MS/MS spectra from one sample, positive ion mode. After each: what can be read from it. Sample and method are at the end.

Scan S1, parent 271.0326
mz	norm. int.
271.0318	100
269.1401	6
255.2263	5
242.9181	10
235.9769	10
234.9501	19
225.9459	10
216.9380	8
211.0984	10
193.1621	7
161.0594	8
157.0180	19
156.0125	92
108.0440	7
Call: [M+H]+ of C9H10N4O2S2; best candidate, uncertain: sulfamethizole, Cc1nnc(NS(=O)(=O)c2ccc(N)cc2)s1. Estimated probability 0.67. Retention 2.5 min.
Peak assignments: 108.0440: C6H6NO+ (loss of C3H5N3OS2); 156.0125: C6H6NO2S+ (loss of C3H5N3S); 271.0318: C9H11N4O2S2+ precursor
Structure candidates for C9H10N4O2S2 [M+H]+, most likely first: sulfamethizole, Cc1nnc(NS(=O)(=O)c2ccc(N)cc2)s1 0.67; none of these 0.33

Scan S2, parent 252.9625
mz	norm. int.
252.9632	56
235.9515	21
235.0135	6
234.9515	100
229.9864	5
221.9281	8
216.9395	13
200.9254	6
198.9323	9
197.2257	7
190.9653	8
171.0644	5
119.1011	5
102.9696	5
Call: Reads as inorganic or metal-containing ion. Estimated probability 0.80. Retention 2.5 min.

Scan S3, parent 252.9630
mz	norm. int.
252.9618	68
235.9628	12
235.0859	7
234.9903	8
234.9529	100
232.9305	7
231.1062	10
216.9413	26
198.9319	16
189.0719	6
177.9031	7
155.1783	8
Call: Reads as inorganic or metal-containing ion. Estimated probability 0.80. Retention 2.6 min.

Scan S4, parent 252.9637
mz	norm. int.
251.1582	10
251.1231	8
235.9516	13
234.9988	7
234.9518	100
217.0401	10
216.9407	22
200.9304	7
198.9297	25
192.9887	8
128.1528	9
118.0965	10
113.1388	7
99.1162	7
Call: Reads as inorganic or metal-containing ion. Estimated probability 0.80. Retention 2.6 min.

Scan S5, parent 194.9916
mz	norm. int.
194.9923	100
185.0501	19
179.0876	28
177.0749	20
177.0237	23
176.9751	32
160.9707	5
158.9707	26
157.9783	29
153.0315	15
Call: Composition C6H4NaO6+; not identified further. A better scan would help confirm this. Retention 2.6 min.

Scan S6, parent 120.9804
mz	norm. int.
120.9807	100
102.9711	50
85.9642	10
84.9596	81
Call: Reads as inorganic or metal-containing ion. A better scan would help confirm this. Estimated probability 0.76. Retention 2.6 min.

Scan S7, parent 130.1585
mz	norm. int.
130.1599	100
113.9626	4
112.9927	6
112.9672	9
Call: Ion formula probably C8H20N+. Retention 2.7 min.

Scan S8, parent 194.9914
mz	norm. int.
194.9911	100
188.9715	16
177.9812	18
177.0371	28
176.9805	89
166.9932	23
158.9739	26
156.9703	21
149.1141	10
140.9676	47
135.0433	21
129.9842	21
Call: Composition C6H4NaO6+; not identified further. A better scan would help confirm this. Retention 2.7 min.

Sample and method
Mass spectrometer: maXis
Study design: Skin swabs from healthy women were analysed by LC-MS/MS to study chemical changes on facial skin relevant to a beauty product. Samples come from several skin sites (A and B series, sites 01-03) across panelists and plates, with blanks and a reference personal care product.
Preparation in this study: Skin swabbed with moist swab (50% ethanol), extracted in ethanol-water 1:1, internal standards sulfadimethoxine and sulfachloropyridazine; reverse phase C18, ESI positive, maXis QTOF.
Sample metadata: method: C18 reverse phase, ESI positive, maXis; run type: pooled QC
Title: Shiseido skin samples
Tags: skin, beauty products
